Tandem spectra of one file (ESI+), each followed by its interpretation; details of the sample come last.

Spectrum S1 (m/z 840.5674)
117.068 (rel. 4)
121.064 (rel. 4) (C8H9O+)
133.083 (rel. 6)
150.072 (rel. 4)
165.091 (rel. 10) (C10H13O2+)
177.114 (rel. 6)
213.081 (rel. 4)
232.080 (rel. 4) (C9H14NO6+)
233.191 (rel. 20) (C16H25O+)
234.194 (rel. 5)
248.210 (rel. 4)
277.221 (rel. 4)
331.171 (rel. 5)
405.263 (rel. 4) (C24H37O5+)
423.020 (rel. 4)
823.538 (rel. 10) (C42H79O15+)
824.547 (rel. 7)
840.570 (rel. 100) (C42H82NO15+ precursor)
The ion is C42H82NO15+. A better scan would help confirm this. Confidence 0.92. Eluted at 10.4 min.

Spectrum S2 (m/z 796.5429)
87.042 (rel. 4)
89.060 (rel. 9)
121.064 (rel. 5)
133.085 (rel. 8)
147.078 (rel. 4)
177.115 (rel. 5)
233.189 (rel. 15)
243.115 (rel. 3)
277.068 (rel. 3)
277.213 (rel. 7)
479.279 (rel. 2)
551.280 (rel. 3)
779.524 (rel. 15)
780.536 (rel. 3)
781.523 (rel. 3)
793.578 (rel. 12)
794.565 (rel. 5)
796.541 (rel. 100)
Ion formula probably C40H78NO14+. A better scan would help confirm this. Eluted at 10.4 min.

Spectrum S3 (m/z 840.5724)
119.086 (rel. 5) (C9H11+)
133.085 (rel. 18) (C6H13O3+)
149.098 (rel. 5)
166.092 (rel. 5)
177.110 (rel. 6) (C8H17O4+)
233.190 (rel. 26) (C16H25O+)
253.141 (rel. 5) (C14H21O4+)
277.217 (rel. 6) (C18H29O2+)
332.169 (rel. 6) (C15H26NO7+)
428.306 (rel. 4)
576.916 (rel. 5)
587.395 (rel. 5) (C28H59O12+)
687.805 (rel. 5)
823.490 (rel. 8)
823.572 (rel. 8)
824.549 (rel. 7)
837.502 (rel. 4)
840.569 (rel. 100) (C42H82NO15+ precursor)
Ion formula probably C42H82NO15+. A better scan would help confirm this. Confidence 0.73. Eluted at 10.4 min.

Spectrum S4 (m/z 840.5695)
87.042 (rel. 4)
89.059 (rel. 5) (C4H9O2+)
131.068 (rel. 5) (C6H11O3+)
133.084 (rel. 11) (C6H13O3+)
149.094 (rel. 4) (C10H13O+)
163.985 (rel. 3)
177.131 (rel. 4)
191.108 (rel. 3)
233.188 (rel. 29) (C16H25O+)
277.211 (rel. 14)
278.225 (rel. 4)
567.319 (rel. 3)
809.006 (rel. 3)
823.555 (rel. 9)
824.535 (rel. 5) (C41H78NO15+)
825.533 (rel. 5)
825.571 (rel. 4)
840.568 (rel. 100) (C42H82NO15+ precursor)
The ion is C42H82NO15+. A better scan would help confirm this. Confidence 0.92. Eluted at 10.5 min.

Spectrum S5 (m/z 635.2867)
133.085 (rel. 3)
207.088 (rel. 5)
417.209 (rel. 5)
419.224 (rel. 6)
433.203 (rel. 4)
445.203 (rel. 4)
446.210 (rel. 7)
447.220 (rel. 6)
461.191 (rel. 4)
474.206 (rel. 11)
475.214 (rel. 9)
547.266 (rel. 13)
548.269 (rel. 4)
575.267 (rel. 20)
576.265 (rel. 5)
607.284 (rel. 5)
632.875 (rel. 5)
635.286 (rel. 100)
Precursor loses C2H4O2 to 575.267. Formula: undetermined. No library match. Eluted at 10.5 min.

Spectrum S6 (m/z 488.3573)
89.058 (rel. 9)
121.065 (rel. 6) (C8H9O+)
133.085 (rel. 17)
165.091 (rel. 9) (C10H13O2+)
177.112 (rel. 8)
178.113 (rel. 3)
221.136 (rel. 2)
233.188 (rel. 9) (C16H25O+ from *CCOc1ccc(C(C)(C)CC(C)(C)C)cc1)
277.216 (rel. 12)
278.214 (rel. 3)
359.206 (rel. 39) (C18H31O7+ from *c1ccc(OCCOCCOCCOCCOCCOCCO)cc1)
360.198 (rel. 3)
360.216 (rel. 3)
464.251 (rel. 2)
471.331 (rel. 100) (C26H47O7+)
472.334 (rel. 32)
473.332 (rel. 3)
488.358 (rel. 64) (C26H50NO7+ precursor)
Likely CC(C)(C)CC(C)(C)c1ccc(OCCOCCOCCOCCOCCOCCO)cc1 (C26H46O7, [M+NH4]+). Likely class: Benzene and substituted derivatives. Confidence 0.75. Eluted at 10.6 min.
Possible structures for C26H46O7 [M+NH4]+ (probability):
- CC(C)(C)CC(C)(C)c1ccc(OCCOCCOCCOCCOCCOCCO)cc1: 0.75
- other: 0.25

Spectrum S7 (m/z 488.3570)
89.060 (rel. 8)
121.066 (rel. 9)
133.085 (rel. 15)
147.080 (rel. 3)
165.087 (rel. 9)
177.113 (rel. 10)
191.105 (rel. 3)
209.121 (rel. 5)
233.188 (rel. 11) (C16H25O+ from *CCOc1ccc(C(C)(C)CC(C)(C)C)cc1)
234.191 (rel. 4)
277.212 (rel. 6)
278.223 (rel. 5)
359.207 (rel. 33) (C18H31O7+ from *c1ccc(OCCOCCOCCOCCOCCOCCO)cc1)
360.210 (rel. 4)
471.197 (rel. 3)
471.331 (rel. 100) (C26H47O7+)
472.334 (rel. 33)
488.359 (rel. 81) (C26H50NO7+ precursor)
Likely CC(C)(C)CC(C)(C)c1ccc(OCCOCCOCCOCCOCCOCCO)cc1 (C26H46O7, [M+NH4]+). Likely class: Benzene and substituted derivatives. Confidence 0.75. Eluted at 10.6 min.
Possible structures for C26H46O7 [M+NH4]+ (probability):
- CC(C)(C)CC(C)(C)c1ccc(OCCOCCOCCOCCOCCOCCO)cc1: 0.75
- other: 0.25

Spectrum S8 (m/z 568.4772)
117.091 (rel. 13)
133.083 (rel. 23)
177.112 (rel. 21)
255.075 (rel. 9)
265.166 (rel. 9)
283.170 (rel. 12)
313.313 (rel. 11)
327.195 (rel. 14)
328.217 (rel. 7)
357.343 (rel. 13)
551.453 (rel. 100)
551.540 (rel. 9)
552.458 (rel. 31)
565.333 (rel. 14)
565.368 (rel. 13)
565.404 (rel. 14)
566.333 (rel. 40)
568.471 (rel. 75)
The ion is C30H66NO8+. A better scan would help confirm this. Eluted at 10.6 min.

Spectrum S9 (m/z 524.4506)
89.059 (rel. 16)
133.063 (rel. 6)
133.087 (rel. 9)
177.111 (rel. 20)
193.127 (rel. 7)
267.174 (rel. 8)
283.178 (rel. 15)
314.321 (rel. 8)
337.709 (rel. 6)
507.424 (rel. 100) (C28H59O7+)
508.430 (rel. 34)
508.484 (rel. 7)
509.445 (rel. 9)
514.209 (rel. 7)
521.298 (rel. 16)
522.304 (rel. 28)
522.812 (rel. 22)
524.453 (rel. 21) (C28H62NO7+ precursor)
C28H62NO7+; most likely C28H58O7 as [M+NH4]+. No structure assigned. Likely class: Organooxygen compounds. A better scan would help confirm this. Confidence 0.93. Eluted at 10.7 min.
Possible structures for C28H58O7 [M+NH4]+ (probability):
- CCCCCCCCCCCCCCCCOCCOCCOCCOCCOCCOCCO: 0.47
- other: 0.53

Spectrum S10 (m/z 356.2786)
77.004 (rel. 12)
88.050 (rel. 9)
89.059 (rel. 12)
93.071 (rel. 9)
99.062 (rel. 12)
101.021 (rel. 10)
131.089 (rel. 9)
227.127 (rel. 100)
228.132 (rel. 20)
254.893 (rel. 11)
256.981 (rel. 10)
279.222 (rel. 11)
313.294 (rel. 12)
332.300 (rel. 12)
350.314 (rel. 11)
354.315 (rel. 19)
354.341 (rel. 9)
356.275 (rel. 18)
Ion formula probably C20H38NO4+. A better scan would help confirm this. Eluted at 10.7 min.

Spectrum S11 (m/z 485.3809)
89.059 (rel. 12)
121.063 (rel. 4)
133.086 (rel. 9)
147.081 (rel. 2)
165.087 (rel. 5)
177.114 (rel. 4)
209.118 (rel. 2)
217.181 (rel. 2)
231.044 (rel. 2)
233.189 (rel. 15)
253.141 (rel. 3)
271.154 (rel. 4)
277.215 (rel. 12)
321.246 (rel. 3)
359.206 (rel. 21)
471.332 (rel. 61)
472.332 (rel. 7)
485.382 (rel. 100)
The ion is C26H54NaO6+. This ion alone may not settle the call. Eluted at 10.7 min.

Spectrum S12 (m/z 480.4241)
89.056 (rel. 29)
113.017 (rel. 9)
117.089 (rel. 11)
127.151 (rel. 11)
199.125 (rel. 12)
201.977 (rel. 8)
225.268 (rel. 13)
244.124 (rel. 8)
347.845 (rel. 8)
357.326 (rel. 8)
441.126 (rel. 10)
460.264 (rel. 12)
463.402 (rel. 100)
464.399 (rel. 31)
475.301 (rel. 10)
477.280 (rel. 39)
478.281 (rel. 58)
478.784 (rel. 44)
The ion is C26H58NO6+. A better scan would help confirm this. Some main peaks are unassigned, so the spectrum may be mixed. Eluted at 10.7 min.

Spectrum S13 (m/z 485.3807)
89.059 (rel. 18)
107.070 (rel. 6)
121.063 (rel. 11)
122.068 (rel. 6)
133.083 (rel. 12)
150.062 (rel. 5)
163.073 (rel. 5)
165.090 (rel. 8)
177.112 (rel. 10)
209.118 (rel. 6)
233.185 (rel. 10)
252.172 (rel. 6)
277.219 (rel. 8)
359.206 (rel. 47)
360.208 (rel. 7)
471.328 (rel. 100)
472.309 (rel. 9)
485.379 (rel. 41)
The ion is C26H54NaO6+. This ion alone may not settle the call. Some main peaks are unassigned, so the spectrum may be mixed. Eluted at 10.7 min.

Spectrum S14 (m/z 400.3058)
89.060 (rel. 14)
117.959 (rel. 7)
121.065 (rel. 37) (C8H9O+)
133.084 (rel. 9)
165.065 (rel. 6)
165.090 (rel. 14) (C10H13O2+)
183.124 (rel. 6)
193.123 (rel. 6) (C12H17O2+)
203.115 (rel. 9)
233.186 (rel. 13)
253.135 (rel. 6)
271.153 (rel. 100) (C14H23O5+)
272.156 (rel. 12)
383.278 (rel. 56) (C22H39O5+)
384.285 (rel. 19)
397.330 (rel. 6)
398.332 (rel. 39)
400.308 (rel. 11) (C22H42NO5+ precursor)
Tentatively Triton X-45(n=4), CC(C)(C)CC(C)(C)c1ccc(OCCOCCOCCOCCO)cc1 (C22H38O5, [M+NH4]+). Likely class: Benzene and substituted derivatives. Confidence 0.68. Eluted at 10.8 min.
Possible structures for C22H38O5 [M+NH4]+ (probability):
- Triton X-45(n=4), CC(C)(C)CC(C)(C)c1ccc(OCCOCCOCCOCCO)cc1: 0.68
- other: 0.32

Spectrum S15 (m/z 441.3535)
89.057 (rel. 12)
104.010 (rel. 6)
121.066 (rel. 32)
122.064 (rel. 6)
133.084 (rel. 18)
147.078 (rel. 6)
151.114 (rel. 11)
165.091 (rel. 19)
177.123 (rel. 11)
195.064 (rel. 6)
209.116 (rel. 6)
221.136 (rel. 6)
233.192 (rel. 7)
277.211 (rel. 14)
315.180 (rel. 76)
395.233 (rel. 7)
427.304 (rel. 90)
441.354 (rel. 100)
Ion formula probably C24H50NaO5+. This ion alone may not settle the call. Some main peaks are unassigned, so the spectrum may be mixed. Eluted at 10.8 min.

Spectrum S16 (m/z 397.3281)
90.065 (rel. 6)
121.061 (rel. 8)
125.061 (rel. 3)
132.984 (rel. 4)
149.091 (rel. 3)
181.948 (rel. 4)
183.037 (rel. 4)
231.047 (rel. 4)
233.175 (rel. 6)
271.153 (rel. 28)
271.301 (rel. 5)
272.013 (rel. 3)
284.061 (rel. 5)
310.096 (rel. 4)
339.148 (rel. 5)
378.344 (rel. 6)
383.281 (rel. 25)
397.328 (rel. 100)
The ion is C22H46NaO4+. This ion alone may not settle the call. Eluted at 10.8 min.

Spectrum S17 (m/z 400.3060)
89.059 (rel. 4)
121.063 (rel. 15) (C8H9O+)
133.100 (rel. 4) (C10H13+)
147.079 (rel. 8) (C10H11O+)
157.098 (rel. 5)
165.093 (rel. 13)
209.117 (rel. 11) (C12H17O3+)
233.192 (rel. 9)
271.152 (rel. 100) (C14H23O5+)
272.154 (rel. 20)
277.221 (rel. 9)
373.090 (rel. 3)
383.288 (rel. 44)
384.278 (rel. 9)
385.239 (rel. 5)
398.323 (rel. 3)
398.347 (rel. 4)
400.303 (rel. 9) (C22H42NO5+ precursor)
The ion is C22H42NO5+. A better scan would help confirm this. Confidence 0.92. Eluted at 10.8 min.

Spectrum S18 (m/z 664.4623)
87.043 (rel. 2) (C4H7O2+)
89.059 (rel. 10) (C4H9O2+)
121.062 (rel. 2)
133.085 (rel. 9) (C6H13O3+)
134.090 (rel. 2)
147.081 (rel. 1) (C10H11O+)
165.088 (rel. 3)
177.112 (rel. 5) (C8H17O4+)
221.134 (rel. 3)
233.189 (rel. 16) (C16H25O+)
234.190 (rel. 2)
277.214 (rel. 9) (C18H29O2+)
535.319 (rel. 2)
647.434 (rel. 24) (C34H63O11+)
648.437 (rel. 10)
649.403 (rel. 1)
649.447 (rel. 2)
664.463 (rel. 100) (C34H66NO11+ precursor)
Tentatively Oxtoxynol-10, CC(C)(C)CC(C)(C)c1ccc(OCCOCCOCCOCCOCCOCCOCCOCCOCCOCCO)cc1 (C34H62O11, [M+NH4]+). Likely class: Benzene and substituted derivatives. Confidence 0.59. Eluted at 10.9 min.
Possible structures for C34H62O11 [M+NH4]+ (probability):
- Oxtoxynol-10, CC(C)(C)CC(C)(C)c1ccc(OCCOCCOCCOCCOCCOCCOCCOCCOCCOCCO)cc1: 0.59
- CCCCCCCCc1ccc(OCCOCCOCCOCCOCCOCCOCCOCCOCCOCCO)cc1: 0.10
- CCCCCC(C)(C)c1ccc(OCCOCCOCCOCCOCCOCCOCCOCCOCCOCCO)cc1: 0.04
- other: 0.27

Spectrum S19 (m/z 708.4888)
87.042 (rel. 3) (C4H7O2+)
89.059 (rel. 11) (C4H9O2+)
121.064 (rel. 6) (C8H9O+)
133.083 (rel. 11)
135.076 (rel. 2)
147.076 (rel. 6)
149.094 (rel. 2)
165.090 (rel. 4) (C10H13O2+)
177.111 (rel. 8) (C8H17O4+)
233.189 (rel. 11) (C16H25O+)
234.191 (rel. 3)
243.114 (rel. 2) (C19H15+)
277.216 (rel. 14) (C18H29O2+)
321.240 (rel. 2) (C20H33O3+)
691.460 (rel. 13) (C36H67O12+)
692.467 (rel. 8)
693.469 (rel. 3)
708.489 (rel. 100) (C36H70NO12+ precursor)
Tentatively Octoxynol-11, CC(C)(C)CC(C)(C)c1ccc(OCCOCCOCCOCCOCCOCCOCCOCCOCCOCCOCCO)cc1 (C36H66O12, [M+NH4]+). Confidence 0.51. Eluted at 10.9 min.
Possible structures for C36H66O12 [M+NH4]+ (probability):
- Octoxynol-11, CC(C)(C)CC(C)(C)c1ccc(OCCOCCOCCOCCOCCOCCOCCOCCOCCOCCOCCO)cc1: 0.51
- CCCCCCCCc1ccc(OCCOCCOCCOCCOCCOCCOCCOCCOCCOCCOCCO)cc1: 0.11
- other: 0.38

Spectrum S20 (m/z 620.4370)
89.058 (rel. 5) (C4H9O2+)
121.064 (rel. 3) (C8H9O+)
133.085 (rel. 8) (C6H13O3+)
147.078 (rel. 2)
165.091 (rel. 3) (C10H13O2+)
177.109 (rel. 4)
221.135 (rel. 2)
233.189 (rel. 9) (C16H25O+)
234.194 (rel. 2)
277.215 (rel. 7) (C18H29O2+)
278.219 (rel. 2)
321.240 (rel. 2) (C20H33O3+)
491.284 (rel. 4) (C24H43O10+)
492.281 (rel. 2) (C23H42NO10+)
603.410 (rel. 25) (C32H59O10+)
604.411 (rel. 8)
605.425 (rel. 1)
620.437 (rel. 100) (C32H62NO10+ precursor)
Tentatively Igepal CA, CC(C)(C)CC(C)(C)c1ccc(OCCOCCOCCOCCOCCOCCOCCOCCOCCO)cc1 (C32H58O10, [M+NH4]+). Likely class: Benzene and substituted derivatives. Confidence 0.59. Eluted at 10.9 min.
Possible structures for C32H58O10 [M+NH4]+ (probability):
- Igepal CA, CC(C)(C)CC(C)(C)c1ccc(OCCOCCOCCOCCOCCOCCOCCOCCOCCO)cc1: 0.59
- CCCCCCCCc1ccc(OCCOCCOCCOCCOCCOCCOCCOCCOCCO)cc1: 0.13
- other: 0.28

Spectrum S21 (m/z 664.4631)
89.060 (rel. 10) (C4H9O2+)
121.063 (rel. 6) (C8H9O+)
133.086 (rel. 6) (C6H13O3+)
135.077 (rel. 2)
147.080 (rel. 4) (C10H11O+)
149.089 (rel. 2)
165.091 (rel. 4) (C10H13O2+)
175.095 (rel. 2) (C8H15O4+)
177.109 (rel. 3)
233.189 (rel. 17) (C16H25O+)
234.193 (rel. 3)
259.208 (rel. 2)
277.216 (rel. 14) (C18H29O2+)
278.217 (rel. 2)
647.437 (rel. 19) (C34H63O11+)
648.441 (rel. 9)
649.439 (rel. 2)
664.462 (rel. 100) (C34H66NO11+ precursor)
Tentatively Oxtoxynol-10, CC(C)(C)CC(C)(C)c1ccc(OCCOCCOCCOCCOCCOCCOCCOCCOCCOCCO)cc1 (C34H62O11, [M+NH4]+). Likely class: Benzene and substituted derivatives. Confidence 0.58. Eluted at 10.9 min.
Possible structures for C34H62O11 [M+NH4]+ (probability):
- Oxtoxynol-10, CC(C)(C)CC(C)(C)c1ccc(OCCOCCOCCOCCOCCOCCOCCOCCOCCOCCO)cc1: 0.58
- CCCCCCCCc1ccc(OCCOCCOCCOCCOCCOCCOCCOCCOCCOCCO)cc1: 0.10
- CCCCCC(C)(C)c1ccc(OCCOCCOCCOCCOCCOCCOCCOCCOCCOCCO)cc1: 0.04
- other: 0.28

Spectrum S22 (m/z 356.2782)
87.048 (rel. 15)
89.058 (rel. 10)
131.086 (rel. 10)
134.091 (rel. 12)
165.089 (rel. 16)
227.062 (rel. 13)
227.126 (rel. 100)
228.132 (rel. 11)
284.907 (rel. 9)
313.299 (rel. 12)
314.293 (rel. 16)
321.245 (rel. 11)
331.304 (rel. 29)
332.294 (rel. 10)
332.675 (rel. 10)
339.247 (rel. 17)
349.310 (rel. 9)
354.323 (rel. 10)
Ion formula probably C20H38NO4+. Eluted at 10.9 min.

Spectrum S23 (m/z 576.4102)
89.060 (rel. 6) (C4H9O2+ from *CCOCCO)
121.064 (rel. 4) (C8H9O+)
133.085 (rel. 10) (C6H13O3+ from *CCOCCOCCO)
147.082 (rel. 2)
165.090 (rel. 3) (C10H13O2+)
177.109 (rel. 3)
209.115 (rel. 2) (C12H17O3+)
221.139 (rel. 3)
233.188 (rel. 11) (C16H25O+ from *CCOc1ccc(C(C)(C)CC(C)(C)C)cc1)
234.190 (rel. 2)
277.214 (rel. 10) (C18H29O2+ from *CCOCCOc1ccc(C(C)(C)CC(C)(C)C)cc1)
278.217 (rel. 2)
321.244 (rel. 2)
447.256 (rel. 7) (C22H39O9+ from *c1ccc(OCCOCCOCCOCCOCCOCCOCCOCCO)cc1)
559.384 (rel. 43) (C30H55O9+)
560.387 (rel. 12)
561.386 (rel. 2)
576.410 (rel. 100) (C30H58NO9+ precursor)
Likely Anapoe-X-114, CC(C)(C)CC(C)(C)c1ccc(OCCOCCOCCOCCOCCOCCOCCOCCO)cc1 (C30H54O9, [M+NH4]+). Likely class: Benzene and substituted derivatives. Confidence 0.74. Eluted at 10.9 min.
Possible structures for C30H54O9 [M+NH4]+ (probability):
- Anapoe-X-114, CC(C)(C)CC(C)(C)c1ccc(OCCOCCOCCOCCOCCOCCOCCOCCO)cc1: 0.74
- CCCCCCCCc1ccc(OCCOCCOCCOCCOCCOCCOCCOCCO)cc1: 0.04
- other: 0.22

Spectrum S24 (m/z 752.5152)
89.059 (rel. 8) (C4H9O2+)
121.066 (rel. 6) (C8H9O+)
133.084 (rel. 8) (C6H13O3+)
147.076 (rel. 7)
149.093 (rel. 3)
165.098 (rel. 2)
177.110 (rel. 6)
177.125 (rel. 5) (C12H17O+)
232.092 (rel. 3)
233.188 (rel. 15) (C16H25O+)
259.203 (rel. 3) (C18H27O+)
277.216 (rel. 10) (C18H29O2+)
278.217 (rel. 6)
685.374 (rel. 2)
735.487 (rel. 21) (C38H71O13+)
736.489 (rel. 8)
737.493 (rel. 3)
752.516 (rel. 100) (C38H74NO13+ precursor)
C38H74NO13+; most likely C38H70O13 as [M+NH4]+. No structure assigned. Confidence 0.84. Eluted at 10.9 min.
Possible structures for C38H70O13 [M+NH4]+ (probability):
- CC(C)(C)CC(C)(C)c1ccc(OCCOCCOCCOCCOCCOCCOCCOCCOCCOCCOCCOCCO)cc1: 0.51
- CCCCCCCCc1ccc(OCCOCCOCCOCCOCCOCCOCCOCCOCCOCCOCCOCCO)cc1: 0.15
- other: 0.34

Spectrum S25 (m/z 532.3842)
89.060 (rel. 13)
121.064 (rel. 6) (C8H9O+)
133.085 (rel. 13)
147.079 (rel. 4) (C10H11O+)
165.089 (rel. 12) (C10H13O2+)
166.093 (rel. 3)
177.112 (rel. 10)
233.190 (rel. 21) (C16H25O+ from *CCOc1ccc(C(C)(C)CC(C)(C)C)cc1)
234.190 (rel. 4)
277.216 (rel. 22) (C18H29O2+ from *CCOCCOc1ccc(C(C)(C)CC(C)(C)C)cc1)
278.220 (rel. 6)
321.239 (rel. 4)
403.232 (rel. 18) (C20H35O8+ from *c1ccc(OCCOCCOCCOCCOCCOCCOCCO)cc1)
404.236 (rel. 6)
515.358 (rel. 70) (C28H51O8+)
516.361 (rel. 22)
517.371 (rel. 3)
532.383 (rel. 100) (C28H54NO8+ precursor)
Likely CC(C)(C)CC(C)(C)c1ccc(OCCOCCOCCOCCOCCOCCOCCO)cc1 (C28H50O8, [M+NH4]+). Likely class: Benzene and substituted derivatives. Confidence 0.76. Eluted at 10.9 min.
Possible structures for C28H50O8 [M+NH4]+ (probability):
- CC(C)(C)CC(C)(C)c1ccc(OCCOCCOCCOCCOCCOCCOCCO)cc1: 0.76
- CCCCCC(C)(C)c1ccc(OCCOCCOCCOCCOCCOCCOCCO)cc1: 0.04
- other: 0.20

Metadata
Organism: Citrus sinensis
Acquired on: maXis 4G
Extract: ethanol (100%)
Material: leaf
Study: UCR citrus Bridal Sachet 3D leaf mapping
Tags: citrus, orange, HLB, greening, leaf
Repository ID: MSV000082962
